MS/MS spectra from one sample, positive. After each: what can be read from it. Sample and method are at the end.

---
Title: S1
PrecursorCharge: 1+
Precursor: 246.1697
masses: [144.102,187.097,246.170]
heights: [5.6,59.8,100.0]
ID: Best ion formula, uncertain: C12H24NO4+. (p = 0.85). It comes off at 232 s.
Annotated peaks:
144.102 = C7H14NO2+ (C5H10O2 lost)
187.097 = C9H15O4+ (C3H9N lost)
246.170 = C12H24NO4+ (precursor)

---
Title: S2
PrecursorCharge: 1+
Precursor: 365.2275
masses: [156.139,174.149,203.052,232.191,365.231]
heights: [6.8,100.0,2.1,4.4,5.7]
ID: Candidate ion formulas, none certain: C16H33N2O7+ (62% of fragment height). Assuming C16H33N2O7+: assigned ions: 232.191 C12H26NO3+, 174.149 C9H20NO2+, 156.139 C9H18NO+. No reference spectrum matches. It comes off at 243 s.

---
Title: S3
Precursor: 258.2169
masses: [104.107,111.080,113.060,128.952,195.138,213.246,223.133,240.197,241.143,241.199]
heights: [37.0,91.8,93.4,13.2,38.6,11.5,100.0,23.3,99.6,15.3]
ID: Best ion formula, uncertain: C13H28N3O2+. This spectrum alone may not be enough to confirm it. It comes off at 301 s.

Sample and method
Source: Homo sapiens
Instrument: LTQ Orbitrap Velos
Study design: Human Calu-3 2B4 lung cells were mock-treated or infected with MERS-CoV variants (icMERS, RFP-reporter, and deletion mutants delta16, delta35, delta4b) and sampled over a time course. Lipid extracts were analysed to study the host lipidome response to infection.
This injection: time: 3 hours; method: lipidomics, positive mode; treatment: MERS-CoV delta4b mutant infection; material: Calu-3 2B4 cells
Dataset: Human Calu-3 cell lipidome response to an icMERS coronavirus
